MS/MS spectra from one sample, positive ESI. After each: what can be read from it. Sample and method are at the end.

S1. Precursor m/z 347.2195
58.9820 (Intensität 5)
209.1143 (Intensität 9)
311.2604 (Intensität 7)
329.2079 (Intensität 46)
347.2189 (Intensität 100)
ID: Tentative composition C19H32NaO4+. tR 443 s.
Annotated peaks: 347.2189 C19H32NaO4+ (precursor); 329.2079 C19H30NaO3+ (loss of H2O); 209.1143 C10H18NaO3+ (loss of C9H14O)

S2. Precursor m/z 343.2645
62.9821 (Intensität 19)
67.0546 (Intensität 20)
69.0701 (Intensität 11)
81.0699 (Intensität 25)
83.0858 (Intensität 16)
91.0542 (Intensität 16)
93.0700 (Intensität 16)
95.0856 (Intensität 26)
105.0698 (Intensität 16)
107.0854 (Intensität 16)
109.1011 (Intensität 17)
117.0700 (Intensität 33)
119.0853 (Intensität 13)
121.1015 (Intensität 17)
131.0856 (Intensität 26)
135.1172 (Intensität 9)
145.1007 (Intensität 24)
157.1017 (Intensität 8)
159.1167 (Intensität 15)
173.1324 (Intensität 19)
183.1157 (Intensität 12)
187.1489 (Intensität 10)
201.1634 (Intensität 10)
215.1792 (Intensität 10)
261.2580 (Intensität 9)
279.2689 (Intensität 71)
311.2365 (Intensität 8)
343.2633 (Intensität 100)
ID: Tentative composition C23H35O2+. tR 444 s.
Annotated peaks: 343.2633 C23H35O2+ (precursor); 311.2365 C22H31O+ (loss of CH4O); 261.2580 C19H33+ (loss of C4H2O2); 215.1792 C16H23+ (loss of C7H12O2); 201.1634 C15H21+ (loss of C8H14O2); 187.1489 C14H19+ (loss of C9H16O2); 173.1324 C13H17+ (loss of C10H18O2); 159.1167 C12H15+ (loss of C11H20O2); 157.1017 C12H13+ (loss of C11H22O2); 145.1007 C11H13+ (loss of C12H22O2); 135.1172 C10H15+; 131.0856 C10H11+; 119.0853 C9H11+; 117.0700 C9H9+; 109.1011 C8H13+; 107.0854 C8H11+; 105.0698 C8H9+; 95.0856 C7H11+; 93.0700 C7H9+; 91.0542 C7H7+; 83.0858 C6H11+; 81.0699 C6H9+; 69.0701 C5H9+; 67.0546 C5H7+

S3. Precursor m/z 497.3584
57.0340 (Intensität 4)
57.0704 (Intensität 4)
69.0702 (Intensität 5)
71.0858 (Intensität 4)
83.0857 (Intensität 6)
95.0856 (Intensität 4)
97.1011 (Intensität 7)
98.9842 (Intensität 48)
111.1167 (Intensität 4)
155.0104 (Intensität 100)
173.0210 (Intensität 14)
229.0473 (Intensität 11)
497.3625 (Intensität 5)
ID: Tentative composition C25H54O7P+. tR 444 s.
Annotated peaks: 497.3625 C25H54O7P+ (precursor); 229.0473 C6H14O7P+; 173.0210 C3H10O6P+; 155.0104 C3H8O5P+; 98.9842 H4O4P+; 97.1011 C7H13+; 83.0857 C6H11+; 69.0702 C5H9+; 57.0704 C4H9+; 57.0340 C3H5O+
Structure candidates for C25H53O7P [M+H]+, most likely first: CCCCCCCCCCCCCCCCCCCCC(O)COCC(O)COP(=O)(O)O (in silico), p=0.11; CCCCCCCCCCCCCCCCCCCCC(O)COP(=O)(O)OCC(O)CO (in silico), p=0.03; not listed, p=0.86

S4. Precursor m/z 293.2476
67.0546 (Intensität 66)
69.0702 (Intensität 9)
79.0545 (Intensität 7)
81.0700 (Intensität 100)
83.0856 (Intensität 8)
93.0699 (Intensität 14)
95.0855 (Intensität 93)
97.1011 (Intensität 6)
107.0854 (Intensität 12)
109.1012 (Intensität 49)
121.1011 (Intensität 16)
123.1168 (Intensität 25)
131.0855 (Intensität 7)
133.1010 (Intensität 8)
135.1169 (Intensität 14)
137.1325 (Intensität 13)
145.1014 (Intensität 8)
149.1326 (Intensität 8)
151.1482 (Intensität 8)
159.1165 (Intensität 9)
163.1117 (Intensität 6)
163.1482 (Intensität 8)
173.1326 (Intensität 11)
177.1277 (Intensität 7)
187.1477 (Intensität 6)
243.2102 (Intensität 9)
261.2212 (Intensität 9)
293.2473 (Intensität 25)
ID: Tentatively the lipid FA 18:3 methyl ester (C19H32O2, [M+H]+). tR 445 s.
Annotated peaks: 293.2473 C19H33O2+ (precursor); 261.2212 C18H29O+ (loss of CH4O); 243.2102 C18H27+ (loss of CH6O2); 177.1277 C12H17O+ (loss of C7H16O); 163.1482 C12H19+ (loss of C7H14O2); 163.1117 C11H15O+ (loss of C8H18O); 159.1165 C12H15+ (loss of C7H18O2); 151.1482 C11H19+ (loss of C8H14O2); 149.1326 C11H17+ (loss of C8H16O2); 145.1014 C11H13+ (loss of C8H20O2); 137.1325 C10H17+ (loss of C9H16O2); 135.1169 C10H15+ (loss of C9H18O2); 133.1010 C10H13+ (loss of C9H20O2); 131.0855 C10H11+ (loss of C9H22O2); 123.1168 C9H15+ (loss of C10H18O2); 109.1012 C8H13+ (loss of C11H20O2); 107.0854 C8H11+ (loss of C11H22O2); 97.1011 C7H13+ (loss of C12H20O2); 95.0855 C7H11+ (loss of C12H22O2); 93.0699 C7H9+; 83.0856 C6H11+; 81.0700 C6H9+; 79.0545 C6H7+; 69.0702 C5H9+; 67.0546 C5H7+

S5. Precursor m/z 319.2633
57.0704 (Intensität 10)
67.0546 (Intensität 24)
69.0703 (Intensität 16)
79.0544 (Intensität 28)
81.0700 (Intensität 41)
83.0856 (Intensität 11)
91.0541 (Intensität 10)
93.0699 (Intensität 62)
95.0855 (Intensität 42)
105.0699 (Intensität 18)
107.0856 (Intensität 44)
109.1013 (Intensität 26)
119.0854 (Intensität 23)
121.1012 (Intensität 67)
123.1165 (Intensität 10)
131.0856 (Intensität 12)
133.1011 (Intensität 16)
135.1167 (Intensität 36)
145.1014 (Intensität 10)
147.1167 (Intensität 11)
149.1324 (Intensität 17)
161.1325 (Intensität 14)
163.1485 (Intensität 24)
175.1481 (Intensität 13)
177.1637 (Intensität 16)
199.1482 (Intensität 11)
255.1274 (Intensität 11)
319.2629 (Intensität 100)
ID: Tentatively the lipid FA 20:3;O methyl ester (C21H36O3, [M+H-H2O]+). tR 446 s.
Annotated peaks: 319.2629 C21H35O2+ (precursor); 177.1637 C13H21+ (loss of C8H14O2); 175.1481 C13H19+ (loss of C8H16O2); 163.1485 C12H19+ (loss of C9H16O2); 161.1325 C12H17+ (loss of C9H18O2); 149.1324 C11H17+ (loss of C10H18O2); 147.1167 C11H15+ (loss of C10H20O2); 145.1014 C11H13+ (loss of C10H22O2); 135.1167 C10H15+ (loss of C11H20O2); 133.1011 C10H13+ (loss of C11H22O2); 131.0856 C10H11+ (loss of C11H24O2); 123.1165 C9H15+ (loss of C12H20O2); 119.0854 C9H11+; 109.1013 C8H13+; 107.0856 C8H11+; 105.0699 C8H9+; 95.0855 C7H11+; 93.0699 C7H9+; 91.0541 C7H7+; 83.0856 C6H11+; 81.0700 C6H9+; 79.0544 C6H7+; 69.0703 C5H9+; 67.0546 C5H7+; 57.0704 C4H9+

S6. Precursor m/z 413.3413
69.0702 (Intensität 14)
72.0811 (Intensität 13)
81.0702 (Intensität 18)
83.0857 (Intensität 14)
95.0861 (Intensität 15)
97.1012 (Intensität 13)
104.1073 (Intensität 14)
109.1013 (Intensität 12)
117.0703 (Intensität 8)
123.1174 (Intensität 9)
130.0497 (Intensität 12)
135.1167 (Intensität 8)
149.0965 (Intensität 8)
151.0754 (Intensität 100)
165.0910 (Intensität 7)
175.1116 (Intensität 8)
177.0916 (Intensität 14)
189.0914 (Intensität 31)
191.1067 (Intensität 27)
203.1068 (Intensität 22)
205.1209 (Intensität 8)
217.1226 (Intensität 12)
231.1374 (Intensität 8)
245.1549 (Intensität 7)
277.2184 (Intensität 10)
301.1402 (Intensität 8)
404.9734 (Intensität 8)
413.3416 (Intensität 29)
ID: Likely formula C28H44O2 ([M+H]+, ion C28H45O2+). tR 446 s.
Annotated peaks: 413.3416 C28H45O2+ (precursor); 231.1374 C15H19O2+ (loss of C13H26); 217.1226 C14H17O2+ (loss of C14H28); 203.1068 C13H15O2+; 191.1067 C12H15O2+; 189.0914 C12H13O2+; 177.0916 C11H13O2+; 175.1116 C12H15O+; 165.0910 C10H13O2+; 151.0754 C9H11O2+; 149.0965 C10H13O+; 135.1167 C10H15+; 123.1174 C9H15+; 117.0703 C9H9+; 109.1013 C8H13+; 97.1012 C7H13+; 95.0861 C7H11+; 83.0857 C6H11+; 81.0702 C6H9+; 69.0702 C5H9+
Structure candidates for C28H44O2 [M+H]+, most likely first: CC(C)=CCCC(C)CCCC(C)=CCCC1(C)CCc2cc(O)c(C)c(C)c2O1, p=0.38; CC(=CCCC1(C)CCc2c(C)c(O)cc(C)c2O1)CCC=C(C)CCCC(C)C, p=0.19; not listed, p=0.43

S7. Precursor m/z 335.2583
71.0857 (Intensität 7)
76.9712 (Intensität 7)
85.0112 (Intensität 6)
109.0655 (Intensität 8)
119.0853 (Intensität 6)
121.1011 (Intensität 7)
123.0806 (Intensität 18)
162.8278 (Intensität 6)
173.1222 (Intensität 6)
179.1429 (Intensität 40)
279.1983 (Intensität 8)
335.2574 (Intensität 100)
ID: Tentative composition C21H35O3+. tR 447 s.
Annotated peaks: 335.2574 C21H35O3+ (precursor); 179.1429 C12H19O+ (loss of C9H16O2); 123.0806 C8H11O+; 119.0853 C9H11+; 109.0655 C7H9O+; 71.0857 C5H11+
Structure candidates for C21H34O3 [M+H]+, most likely first: Plakortone B, CCC=CC(CC)CC(C)=CC1(CC)CC2(CC)OC(=O)CC2O1, p=0.09; octyl (2,3,4-triethylphenyl) carbonate, CCCCCCCCOC(=O)Oc1ccc(CC)c(CC)c1CC, p=0.04; not listed, p=0.87

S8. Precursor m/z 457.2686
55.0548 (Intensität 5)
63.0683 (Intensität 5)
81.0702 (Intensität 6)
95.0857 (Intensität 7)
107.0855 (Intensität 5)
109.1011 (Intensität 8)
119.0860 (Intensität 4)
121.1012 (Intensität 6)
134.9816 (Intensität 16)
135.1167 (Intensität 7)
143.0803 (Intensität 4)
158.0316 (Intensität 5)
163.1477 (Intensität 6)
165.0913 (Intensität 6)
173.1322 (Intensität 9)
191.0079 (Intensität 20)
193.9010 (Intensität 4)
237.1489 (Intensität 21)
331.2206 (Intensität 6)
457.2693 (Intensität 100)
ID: Likely formula C22H43O6P ([M+Na]+, ion C22H43NaO6P+). A better scan would help confirm this. tR 449 s.
Annotated peaks: 457.2693 C22H43NaO6P+ (precursor); 237.1489 C14H21O3+; 191.0079 C4H9NaO5P+; 173.1322 C13H17+; 165.0913 C10H13O2+; 163.1477 C12H19+; 135.1167 C10H15+; 134.9816 CH5NaO4P+; 119.0860 C9H11+; 109.1011 C8H13+; 107.0855 C8H11+; 95.0857 C7H11+; 81.0702 C6H9+; 55.0548 C4H7+
Structure candidates for C22H43O6P [M+Na]+, most likely first: CCCCCCCCCCCCCCCCCC(=O)OCC1COP(=O)(OC)O1 (in silico), p=0.08; CCCCCCCCC=CCCCCCCCC1OCC(COP(=O)(O)OC)O1 (in silico), p=0.04; not listed, p=0.88

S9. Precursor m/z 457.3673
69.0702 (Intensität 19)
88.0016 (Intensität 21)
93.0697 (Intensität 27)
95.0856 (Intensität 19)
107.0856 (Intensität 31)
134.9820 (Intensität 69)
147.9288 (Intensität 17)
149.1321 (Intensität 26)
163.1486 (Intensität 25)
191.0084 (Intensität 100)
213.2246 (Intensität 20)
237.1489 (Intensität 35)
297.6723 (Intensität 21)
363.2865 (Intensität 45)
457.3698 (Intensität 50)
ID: Tentative composition C30H49O3+. tR 450 s.

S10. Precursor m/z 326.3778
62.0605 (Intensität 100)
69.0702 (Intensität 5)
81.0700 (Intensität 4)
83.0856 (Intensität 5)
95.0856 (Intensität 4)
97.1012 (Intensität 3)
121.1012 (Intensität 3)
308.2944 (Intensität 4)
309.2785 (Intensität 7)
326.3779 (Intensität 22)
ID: Tentative composition C22H48N+. A better scan would help confirm this. Much of the strong signal is not assigned to this ion. tR 450 s.

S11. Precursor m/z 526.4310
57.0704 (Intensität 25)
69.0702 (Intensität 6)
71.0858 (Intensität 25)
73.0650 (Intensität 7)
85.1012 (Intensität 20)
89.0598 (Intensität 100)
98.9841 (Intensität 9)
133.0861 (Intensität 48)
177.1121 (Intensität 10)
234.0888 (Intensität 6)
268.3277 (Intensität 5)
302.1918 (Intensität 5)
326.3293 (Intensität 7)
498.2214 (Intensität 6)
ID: Tentatively CCCCCCCCCCCCCOCCOCCOCCOCCOCCOCCOCCO or a related isomer (C27H56O8, [M+NH4]+). tR 450 s.
Annotated peaks: 85.1012 C6H13+; 73.0650 C4H9O+; 71.0858 C5H11+; 69.0702 C5H9+; 57.0704 C4H9+
Structure candidates for C27H56O8 [M+NH4]+, most likely first: CCCCCCCCCCCCCOCCOCCOCCOCCOCCOCCOCCO, p=0.68; CC(C)CCCCCCCCCCOCCOCCOCCOCCOCCOCCOCCO, p=0.04; not listed, p=0.28

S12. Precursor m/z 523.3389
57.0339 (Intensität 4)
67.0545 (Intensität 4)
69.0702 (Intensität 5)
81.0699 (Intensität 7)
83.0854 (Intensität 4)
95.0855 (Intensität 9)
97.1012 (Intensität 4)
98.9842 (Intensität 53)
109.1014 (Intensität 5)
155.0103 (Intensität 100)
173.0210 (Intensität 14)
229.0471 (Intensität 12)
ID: Tentative composition C26H52O8P+. Likely class: Glycerophospholipids. tR 453 s.
Annotated peaks: 229.0471 C6H14O7P+; 173.0210 C3H10O6P+; 155.0103 C3H8O5P+; 109.1014 C8H13+; 98.9842 H4O4P+; 97.1012 C7H13+; 95.0855 C7H11+; 83.0854 C6H11+; 81.0699 C6H9+; 69.0702 C5H9+; 67.0545 C5H7+

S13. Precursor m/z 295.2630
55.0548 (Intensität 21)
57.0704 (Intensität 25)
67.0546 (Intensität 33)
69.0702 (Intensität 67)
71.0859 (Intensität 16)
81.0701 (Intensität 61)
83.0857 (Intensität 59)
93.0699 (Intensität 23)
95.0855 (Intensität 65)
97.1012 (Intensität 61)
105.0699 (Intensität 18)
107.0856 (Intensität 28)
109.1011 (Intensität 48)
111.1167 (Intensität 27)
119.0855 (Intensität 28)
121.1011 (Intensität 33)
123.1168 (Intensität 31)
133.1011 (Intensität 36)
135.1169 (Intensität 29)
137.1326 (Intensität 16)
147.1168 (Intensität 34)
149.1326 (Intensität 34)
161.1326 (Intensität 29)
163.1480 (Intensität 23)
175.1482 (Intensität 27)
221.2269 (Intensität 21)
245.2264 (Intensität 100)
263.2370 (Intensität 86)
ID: Tentatively the lipid FA 18:1;O methyl ester (C19H36O3, [M+H-H2O]+). tR 454 s.
Annotated peaks: 263.2370 C18H31O+ (loss of CH4O); 245.2264 C18H29+ (loss of CH6O2); 221.2269 C16H29+ (loss of C3H6O2); 163.1480 C12H19+ (loss of C7H16O2); 161.1326 C12H17+ (loss of C7H18O2); 149.1326 C11H17+ (loss of C8H18O2); 147.1168 C11H15+ (loss of C8H20O2); 137.1326 C10H17+ (loss of C9H18O2); 135.1169 C10H15+ (loss of C9H20O2); 133.1011 C10H13+ (loss of C9H22O2); 123.1168 C9H15+ (loss of C10H20O2); 119.0855 C9H11+ (loss of C10H24O2); 111.1167 C8H15+ (loss of C11H20O2); 109.1011 C8H13+ (loss of C11H22O2); 107.0856 C8H11+ (loss of C11H24O2); 105.0699 C8H9+ (loss of C11H26O2); 97.1012 C7H13+ (loss of C12H22O2); 95.0855 C7H11+; 93.0699 C7H9+; 83.0857 C6H11+; 81.0701 C6H9+; 71.0859 C5H11+; 69.0702 C5H9+; 67.0546 C5H7+; 57.0704 C4H9+; 55.0548 C4H7+

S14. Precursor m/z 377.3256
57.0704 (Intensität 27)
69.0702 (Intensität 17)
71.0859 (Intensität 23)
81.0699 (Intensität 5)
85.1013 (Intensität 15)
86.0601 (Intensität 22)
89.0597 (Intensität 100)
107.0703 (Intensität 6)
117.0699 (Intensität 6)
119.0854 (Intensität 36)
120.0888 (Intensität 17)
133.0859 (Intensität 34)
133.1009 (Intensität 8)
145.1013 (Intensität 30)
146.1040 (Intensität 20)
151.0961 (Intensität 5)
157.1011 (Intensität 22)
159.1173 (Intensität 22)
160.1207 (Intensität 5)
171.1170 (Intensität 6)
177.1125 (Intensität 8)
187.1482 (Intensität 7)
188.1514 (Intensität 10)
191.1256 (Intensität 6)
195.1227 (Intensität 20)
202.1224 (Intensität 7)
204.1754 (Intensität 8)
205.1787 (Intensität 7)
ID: Low-mass fragments fit 171.1170 C13H15+, 159.1173 C12H15+, 157.1011 C12H13+, 145.1013 C11H13+, 133.1009 C10H13+, 133.0859 C6H13O3+, 119.0854 C9H11+, 117.0699 C9H9+, 107.0703 C4H11O3+, 89.0597 C4H9O2+, 86.0601 C4H8NO+, 85.1013 C6H13+, 81.0699 C6H9+, 71.0859 C5H11+, 69.0702 C5H9+, 57.0704 C4H9+. tR 456 s.

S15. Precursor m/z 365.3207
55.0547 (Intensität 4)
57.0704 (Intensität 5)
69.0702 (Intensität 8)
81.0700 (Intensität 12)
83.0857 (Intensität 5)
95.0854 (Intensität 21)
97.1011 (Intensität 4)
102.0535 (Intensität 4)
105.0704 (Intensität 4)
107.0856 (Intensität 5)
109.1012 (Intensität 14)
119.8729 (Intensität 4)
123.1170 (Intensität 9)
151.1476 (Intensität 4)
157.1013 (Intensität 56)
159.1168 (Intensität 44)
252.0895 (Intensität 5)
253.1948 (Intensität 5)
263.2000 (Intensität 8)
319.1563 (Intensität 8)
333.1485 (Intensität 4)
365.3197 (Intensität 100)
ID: Tentative composition C27H41+. tR 456 s.
Annotated peaks: 365.3197 C27H41+ (precursor); 253.1948 C19H25+ (loss of C8H16); 159.1168 C12H15+; 157.1013 C12H13+; 151.1476 C11H19+; 123.1170 C9H15+; 109.1012 C8H13+; 107.0856 C8H11+; 105.0704 C8H9+; 97.1011 C7H13+; 95.0854 C7H11+; 83.0857 C6H11+; 81.0700 C6H9+; 69.0702 C5H9+; 57.0704 C4H9+; 55.0547 C4H7+

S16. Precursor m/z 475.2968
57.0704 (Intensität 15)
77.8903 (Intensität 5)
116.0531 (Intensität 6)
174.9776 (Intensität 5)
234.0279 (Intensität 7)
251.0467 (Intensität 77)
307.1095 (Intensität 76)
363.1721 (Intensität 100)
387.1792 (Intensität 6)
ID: [M+H]+ of C28H43O4P; best candidate, uncertain: bis(2,4-ditert-butylphenyl) hydrogen phosphate, CC(C)(C)c1ccc(OP(=O)(O)Oc2ccc(C(C)(C)C)cc2C(C)(C)C)c(C(C)(C)C)c1. tR 456 s.
Annotated peaks: 363.1721 C20H28O4P+ (loss of C8H16); 307.1095 C16H20O4P+ (loss of C12H24); 251.0467 C12H12O4P+; 57.0704 C4H9+
Structure candidates for C28H43O4P [M+H]+, most likely first: bis(2,4-ditert-butylphenyl) hydrogen phosphate, CC(C)(C)c1ccc(OP(=O)(O)Oc2ccc(C(C)(C)C)cc2C(C)(C)C)c(C(C)(C)C)c1, p=0.57; not listed, p=0.43

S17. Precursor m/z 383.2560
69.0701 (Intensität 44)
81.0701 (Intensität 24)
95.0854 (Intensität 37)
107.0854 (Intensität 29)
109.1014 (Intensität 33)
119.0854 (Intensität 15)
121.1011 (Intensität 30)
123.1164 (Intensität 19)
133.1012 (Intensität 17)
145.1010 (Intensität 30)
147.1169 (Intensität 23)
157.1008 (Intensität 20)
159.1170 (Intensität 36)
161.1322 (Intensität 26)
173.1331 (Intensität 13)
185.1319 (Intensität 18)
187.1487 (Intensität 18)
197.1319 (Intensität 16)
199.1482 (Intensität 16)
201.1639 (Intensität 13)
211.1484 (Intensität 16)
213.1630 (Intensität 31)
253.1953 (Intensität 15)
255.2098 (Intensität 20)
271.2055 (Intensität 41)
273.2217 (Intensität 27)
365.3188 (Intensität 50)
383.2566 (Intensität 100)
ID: Tentative composition C23H36NaO3+. This ion alone may not settle the call. tR 457 s.
Annotated peaks: 383.2566 C23H36NaO3+ (precursor); 273.2217 C19H29O+ (loss of C4H7NaO2); 271.2055 C19H27O+ (loss of C4H9NaO2); 253.1953 C19H25+ (loss of C4H11NaO3); 213.1630 C16H21+ (loss of C7H15NaO3); 211.1484 C16H19+ (loss of C7H17NaO3); 201.1639 C15H21+ (loss of C8H15NaO3); 199.1482 C15H19+ (loss of C8H17NaO3); 197.1319 C15H17+ (loss of C8H19NaO3); 187.1487 C14H19+ (loss of C9H17NaO3); 185.1319 C14H17+ (loss of C9H19NaO3); 173.1331 C13H17+; 161.1322 C12H17+; 159.1170 C12H15+; 157.1008 C12H13+; 147.1169 C11H15+; 145.1010 C11H13+; 133.1012 C10H13+; 123.1164 C9H15+; 119.0854 C9H11+; 109.1014 C8H13+; 107.0854 C8H11+; 95.0854 C7H11+; 81.0701 C6H9+; 69.0701 C5H9+

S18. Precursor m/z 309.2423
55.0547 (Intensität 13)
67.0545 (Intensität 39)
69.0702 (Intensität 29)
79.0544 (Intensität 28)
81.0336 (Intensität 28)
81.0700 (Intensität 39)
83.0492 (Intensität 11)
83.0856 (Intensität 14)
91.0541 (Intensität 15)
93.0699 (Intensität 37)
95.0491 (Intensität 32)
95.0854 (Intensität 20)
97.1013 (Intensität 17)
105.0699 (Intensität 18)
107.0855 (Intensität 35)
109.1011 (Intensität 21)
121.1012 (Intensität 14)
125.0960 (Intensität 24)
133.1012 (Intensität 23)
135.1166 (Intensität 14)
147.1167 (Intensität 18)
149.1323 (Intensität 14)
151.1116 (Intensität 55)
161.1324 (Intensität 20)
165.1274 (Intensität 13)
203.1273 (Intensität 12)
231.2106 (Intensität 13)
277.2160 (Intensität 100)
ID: Tentatively the lipid FA 18:3;O methyl ester (C19H32O3, [M+H]+). tR 457 s.
Annotated peaks: 277.2160 C18H29O2+ (loss of CH4O); 231.2106 C17H27+ (loss of C2H6O3); 165.1274 C11H17O+ (loss of C8H16O2); 161.1324 C12H17+ (loss of C7H16O3); 151.1116 C10H15O+ (loss of C9H18O2); 149.1323 C11H17+ (loss of C8H16O3); 147.1167 C11H15+ (loss of C8H18O3); 135.1166 C10H15+ (loss of C9H18O3); 133.1012 C10H13+ (loss of C9H20O3); 125.0960 C8H13O+ (loss of C11H20O2); 109.1011 C8H13+; 107.0855 C8H11+; 105.0699 C8H9+; 97.1013 C7H13+; 95.0854 C7H11+; 95.0491 C6H7O+; 93.0699 C7H9+; 91.0541 C7H7+; 83.0856 C6H11+; 83.0492 C5H7O+; 81.0700 C6H9+; 81.0336 C5H5O+; 79.0544 C6H7+; 69.0702 C5H9+; 67.0545 C5H7+; 55.0547 C4H7+

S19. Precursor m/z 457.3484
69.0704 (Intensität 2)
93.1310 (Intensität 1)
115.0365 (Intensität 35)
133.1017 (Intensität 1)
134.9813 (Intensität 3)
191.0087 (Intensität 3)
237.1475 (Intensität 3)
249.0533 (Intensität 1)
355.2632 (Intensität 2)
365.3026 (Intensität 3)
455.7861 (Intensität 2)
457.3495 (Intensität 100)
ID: Tentative composition C24H50NaO6+. tR 457 s.
Annotated peaks: 457.3495 C24H50NaO6+ (precursor); 365.3026 C21H42NaO3+ (loss of C3H8O3); 115.0365 C3H8NaO3+; 69.0704 C5H9+

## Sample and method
Source given for the study: environmental samples
Mass spectrometer: Q Exactive
Method: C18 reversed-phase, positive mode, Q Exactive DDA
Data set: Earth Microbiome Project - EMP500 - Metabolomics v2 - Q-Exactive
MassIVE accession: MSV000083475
